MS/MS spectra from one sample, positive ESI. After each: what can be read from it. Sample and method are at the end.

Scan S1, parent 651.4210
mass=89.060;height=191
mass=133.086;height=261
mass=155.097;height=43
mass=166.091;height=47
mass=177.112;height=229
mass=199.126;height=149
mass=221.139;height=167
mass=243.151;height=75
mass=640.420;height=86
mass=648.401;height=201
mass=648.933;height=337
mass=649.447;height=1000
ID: Fragments with one fitting formula: 89.060 C4H9O2+. No confident formula. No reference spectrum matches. RT 6.2 min.

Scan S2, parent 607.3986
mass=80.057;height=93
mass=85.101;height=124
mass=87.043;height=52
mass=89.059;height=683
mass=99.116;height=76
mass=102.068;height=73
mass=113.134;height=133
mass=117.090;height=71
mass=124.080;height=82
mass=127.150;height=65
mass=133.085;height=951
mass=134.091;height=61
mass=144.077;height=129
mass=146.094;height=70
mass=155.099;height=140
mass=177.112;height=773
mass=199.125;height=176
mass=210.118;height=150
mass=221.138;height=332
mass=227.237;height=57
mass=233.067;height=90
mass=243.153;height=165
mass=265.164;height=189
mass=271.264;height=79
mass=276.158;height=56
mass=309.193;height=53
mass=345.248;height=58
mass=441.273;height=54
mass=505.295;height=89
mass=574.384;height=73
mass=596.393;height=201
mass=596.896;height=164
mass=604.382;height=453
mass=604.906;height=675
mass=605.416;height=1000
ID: Fragments with one fitting formula: 144.077 C5H10N3O2+, 89.059 C4H9O2+, 85.101 C6H13+. No confident formula. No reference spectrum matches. RT 6.2 min.

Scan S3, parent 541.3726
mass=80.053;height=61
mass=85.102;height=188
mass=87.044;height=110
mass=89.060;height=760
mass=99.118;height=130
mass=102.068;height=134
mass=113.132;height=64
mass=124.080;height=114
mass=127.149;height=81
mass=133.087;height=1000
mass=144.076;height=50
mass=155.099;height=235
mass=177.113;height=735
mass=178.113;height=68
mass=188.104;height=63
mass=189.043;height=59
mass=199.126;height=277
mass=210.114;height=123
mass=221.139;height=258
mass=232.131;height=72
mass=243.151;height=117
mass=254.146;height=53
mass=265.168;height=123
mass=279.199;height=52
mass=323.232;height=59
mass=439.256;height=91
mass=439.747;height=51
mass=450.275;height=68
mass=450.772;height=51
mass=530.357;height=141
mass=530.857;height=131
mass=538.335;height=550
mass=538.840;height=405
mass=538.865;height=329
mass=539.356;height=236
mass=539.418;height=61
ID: Fragments with one fitting formula: 113.132 C8H17+, 89.060 C4H9O2+, 87.044 C4H7O2+, 85.102 C6H13+. No confident formula. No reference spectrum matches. RT 6.2 min.

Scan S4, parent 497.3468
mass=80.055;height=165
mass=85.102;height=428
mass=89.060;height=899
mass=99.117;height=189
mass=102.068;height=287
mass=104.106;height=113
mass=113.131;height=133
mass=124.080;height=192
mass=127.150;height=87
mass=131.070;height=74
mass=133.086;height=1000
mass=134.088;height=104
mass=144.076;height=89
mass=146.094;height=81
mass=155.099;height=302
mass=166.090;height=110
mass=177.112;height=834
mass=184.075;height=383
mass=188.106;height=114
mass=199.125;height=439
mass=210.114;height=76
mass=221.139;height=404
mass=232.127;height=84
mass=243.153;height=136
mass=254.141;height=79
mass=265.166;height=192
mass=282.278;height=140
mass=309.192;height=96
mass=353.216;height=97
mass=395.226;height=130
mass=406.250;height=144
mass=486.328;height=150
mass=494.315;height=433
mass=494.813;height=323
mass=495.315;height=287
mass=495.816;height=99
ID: Fragments with one fitting formula: 144.076 C5H10N3O2+, 89.060 C4H9O2+. No confident formula. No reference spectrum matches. RT 6.3 min.

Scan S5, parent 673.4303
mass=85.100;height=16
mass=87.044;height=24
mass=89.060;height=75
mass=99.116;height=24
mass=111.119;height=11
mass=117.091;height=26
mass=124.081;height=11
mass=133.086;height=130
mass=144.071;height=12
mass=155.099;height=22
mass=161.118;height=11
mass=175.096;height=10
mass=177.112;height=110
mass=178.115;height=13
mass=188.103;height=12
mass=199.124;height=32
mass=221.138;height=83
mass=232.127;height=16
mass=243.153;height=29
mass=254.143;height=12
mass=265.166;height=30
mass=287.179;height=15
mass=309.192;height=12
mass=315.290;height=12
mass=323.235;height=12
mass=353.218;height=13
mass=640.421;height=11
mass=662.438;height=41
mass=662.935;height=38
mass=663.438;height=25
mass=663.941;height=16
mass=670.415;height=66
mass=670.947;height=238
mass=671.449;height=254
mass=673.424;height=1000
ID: Fragments with one fitting formula: 117.091 C6H13O2+, 89.060 C4H9O2+, 87.044 C4H7O2+. No confident formula. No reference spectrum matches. RT 6.2 min.

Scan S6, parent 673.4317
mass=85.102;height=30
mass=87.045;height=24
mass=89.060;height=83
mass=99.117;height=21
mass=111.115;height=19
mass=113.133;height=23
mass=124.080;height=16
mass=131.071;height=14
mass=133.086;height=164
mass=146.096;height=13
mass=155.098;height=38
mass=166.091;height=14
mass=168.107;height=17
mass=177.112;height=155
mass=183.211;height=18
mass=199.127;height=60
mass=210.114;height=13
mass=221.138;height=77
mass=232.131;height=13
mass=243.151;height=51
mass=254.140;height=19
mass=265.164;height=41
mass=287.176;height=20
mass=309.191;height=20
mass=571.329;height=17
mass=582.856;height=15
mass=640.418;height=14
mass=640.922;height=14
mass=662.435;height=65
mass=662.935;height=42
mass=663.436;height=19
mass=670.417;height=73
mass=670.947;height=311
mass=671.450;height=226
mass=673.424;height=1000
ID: Fragments with one fitting formula: 99.117 C7H15+, 89.060 C4H9O2+. No confident formula. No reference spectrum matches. RT 6.2 min.

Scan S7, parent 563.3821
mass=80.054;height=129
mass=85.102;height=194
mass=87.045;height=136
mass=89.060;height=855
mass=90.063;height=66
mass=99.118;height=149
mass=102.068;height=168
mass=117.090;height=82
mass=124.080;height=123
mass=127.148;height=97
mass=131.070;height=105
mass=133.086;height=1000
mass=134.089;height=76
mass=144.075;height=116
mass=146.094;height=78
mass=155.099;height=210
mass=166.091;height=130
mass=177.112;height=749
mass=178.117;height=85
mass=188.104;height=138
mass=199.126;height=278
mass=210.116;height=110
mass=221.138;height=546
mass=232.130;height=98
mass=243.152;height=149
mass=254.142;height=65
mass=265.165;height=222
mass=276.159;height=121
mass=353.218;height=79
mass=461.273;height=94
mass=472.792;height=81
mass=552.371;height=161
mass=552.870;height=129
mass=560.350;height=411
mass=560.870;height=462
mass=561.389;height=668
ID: Tentative composition C28H56N2O7P+. Another ion of the same compound would help confirm this. RT 6.3 min.
Assigned peaks: 87.045: C4H7O2+; 99.118: C7H15+; 127.148: C9H19+; 131.070: C6H11O3+; 276.159: C16H22NO3+

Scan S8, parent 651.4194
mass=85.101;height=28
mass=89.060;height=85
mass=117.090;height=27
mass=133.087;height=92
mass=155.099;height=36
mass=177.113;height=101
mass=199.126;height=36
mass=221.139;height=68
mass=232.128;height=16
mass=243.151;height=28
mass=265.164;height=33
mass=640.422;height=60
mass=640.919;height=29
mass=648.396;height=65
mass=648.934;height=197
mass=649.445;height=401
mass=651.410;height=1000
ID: Fragments with one fitting formula: 89.060 C4H9O2+, 85.101 C6H13+. No confident formula. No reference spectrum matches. RT 6.2 min.

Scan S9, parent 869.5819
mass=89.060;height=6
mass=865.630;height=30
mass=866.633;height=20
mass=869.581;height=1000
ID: Tentative composition C42H86NaO16+. Another ion of the same compound would help confirm this. RT 6.3 min.

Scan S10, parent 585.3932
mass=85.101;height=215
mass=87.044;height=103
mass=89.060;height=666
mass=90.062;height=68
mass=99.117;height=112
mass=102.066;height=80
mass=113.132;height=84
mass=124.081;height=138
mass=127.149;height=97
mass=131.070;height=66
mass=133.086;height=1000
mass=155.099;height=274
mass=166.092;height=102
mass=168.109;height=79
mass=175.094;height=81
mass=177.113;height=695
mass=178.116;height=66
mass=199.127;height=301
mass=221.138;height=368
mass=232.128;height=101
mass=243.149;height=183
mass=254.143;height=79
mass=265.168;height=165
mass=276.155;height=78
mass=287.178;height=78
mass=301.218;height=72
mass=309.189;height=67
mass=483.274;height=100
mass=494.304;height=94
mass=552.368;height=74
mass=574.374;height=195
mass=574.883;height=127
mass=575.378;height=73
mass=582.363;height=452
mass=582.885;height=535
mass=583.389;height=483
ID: Fragments with one fitting formula: 131.070 C6H11O3+, 113.132 C8H17+, 102.066 C3H8N3O+, 99.117 C7H15+, 89.060 C4H9O2+, 87.044 C4H7O2+, 85.101 C6H13+. No confident formula. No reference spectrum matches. RT 6.2 min.

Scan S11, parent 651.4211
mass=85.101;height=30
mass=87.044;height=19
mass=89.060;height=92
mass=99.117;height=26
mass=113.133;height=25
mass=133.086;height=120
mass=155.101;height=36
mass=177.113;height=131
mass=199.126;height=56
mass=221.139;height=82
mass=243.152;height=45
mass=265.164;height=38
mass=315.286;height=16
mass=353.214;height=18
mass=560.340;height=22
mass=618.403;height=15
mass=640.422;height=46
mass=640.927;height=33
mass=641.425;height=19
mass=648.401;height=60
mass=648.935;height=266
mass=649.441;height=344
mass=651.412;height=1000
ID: Fragments with one fitting formula: 99.117 C7H15+, 89.060 C4H9O2+, 87.044 C4H7O2+, 85.101 C6H13+. No confident formula. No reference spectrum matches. RT 6.2 min.

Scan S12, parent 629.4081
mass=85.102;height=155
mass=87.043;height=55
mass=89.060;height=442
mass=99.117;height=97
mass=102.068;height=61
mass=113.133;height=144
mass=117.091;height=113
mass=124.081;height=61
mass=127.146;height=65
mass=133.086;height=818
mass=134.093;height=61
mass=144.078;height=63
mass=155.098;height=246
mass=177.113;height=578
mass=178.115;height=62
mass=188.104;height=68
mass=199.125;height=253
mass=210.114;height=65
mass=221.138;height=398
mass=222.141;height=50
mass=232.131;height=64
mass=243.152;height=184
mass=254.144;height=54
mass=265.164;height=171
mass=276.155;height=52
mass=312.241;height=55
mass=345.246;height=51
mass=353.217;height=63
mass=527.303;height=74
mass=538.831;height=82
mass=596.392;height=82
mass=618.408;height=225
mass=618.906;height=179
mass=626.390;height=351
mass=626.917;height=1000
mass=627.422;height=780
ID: Fragments with one fitting formula: 117.091 C6H13O2+, 113.133 C8H17+, 99.117 C7H15+, 89.060 C4H9O2+. No confident formula. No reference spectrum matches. RT 6.2 min.

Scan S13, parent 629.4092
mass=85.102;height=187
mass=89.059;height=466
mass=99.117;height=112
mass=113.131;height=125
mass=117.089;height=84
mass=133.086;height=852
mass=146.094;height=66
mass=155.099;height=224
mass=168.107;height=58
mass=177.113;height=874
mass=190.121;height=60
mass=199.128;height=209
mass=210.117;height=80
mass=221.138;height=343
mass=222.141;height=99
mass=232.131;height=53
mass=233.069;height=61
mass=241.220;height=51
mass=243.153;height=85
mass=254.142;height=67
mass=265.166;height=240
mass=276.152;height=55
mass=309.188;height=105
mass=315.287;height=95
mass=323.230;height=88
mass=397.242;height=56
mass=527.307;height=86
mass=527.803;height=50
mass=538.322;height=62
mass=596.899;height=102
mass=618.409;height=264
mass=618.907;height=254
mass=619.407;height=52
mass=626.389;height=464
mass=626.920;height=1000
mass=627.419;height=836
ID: Fragments with one fitting formula: 99.117 C7H15+, 89.059 C4H9O2+. No confident formula. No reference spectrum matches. RT 6.2 min.

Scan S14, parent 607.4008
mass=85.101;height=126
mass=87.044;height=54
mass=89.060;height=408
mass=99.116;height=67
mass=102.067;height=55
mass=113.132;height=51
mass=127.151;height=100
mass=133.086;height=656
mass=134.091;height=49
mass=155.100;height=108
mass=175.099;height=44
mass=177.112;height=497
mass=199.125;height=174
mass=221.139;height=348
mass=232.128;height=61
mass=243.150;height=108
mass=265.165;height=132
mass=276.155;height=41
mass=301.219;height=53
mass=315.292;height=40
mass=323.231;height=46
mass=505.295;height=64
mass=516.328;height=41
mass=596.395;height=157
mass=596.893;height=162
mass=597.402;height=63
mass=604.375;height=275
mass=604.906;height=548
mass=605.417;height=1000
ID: Fragments with one fitting formula: 113.132 C8H17+, 89.060 C4H9O2+, 87.044 C4H7O2+, 85.101 C6H13+. No confident formula. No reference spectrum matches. RT 6.2 min.

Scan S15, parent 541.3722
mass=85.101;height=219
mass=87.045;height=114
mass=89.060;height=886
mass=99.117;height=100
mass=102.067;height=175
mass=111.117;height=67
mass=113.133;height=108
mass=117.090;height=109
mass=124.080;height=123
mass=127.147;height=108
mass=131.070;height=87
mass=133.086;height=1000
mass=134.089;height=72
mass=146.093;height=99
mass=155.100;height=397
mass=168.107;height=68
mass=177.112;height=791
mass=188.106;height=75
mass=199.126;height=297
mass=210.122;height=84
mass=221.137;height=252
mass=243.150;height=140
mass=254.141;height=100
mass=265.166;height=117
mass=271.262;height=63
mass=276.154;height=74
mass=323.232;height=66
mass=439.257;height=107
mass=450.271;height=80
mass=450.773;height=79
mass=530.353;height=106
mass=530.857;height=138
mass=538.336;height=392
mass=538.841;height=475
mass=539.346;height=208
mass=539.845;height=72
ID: Fragments with one fitting formula: 146.093 C5H12N3O2+, 99.117 C7H15+, 89.060 C4H9O2+, 85.101 C6H13+. No confident formula. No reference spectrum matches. RT 6.3 min.
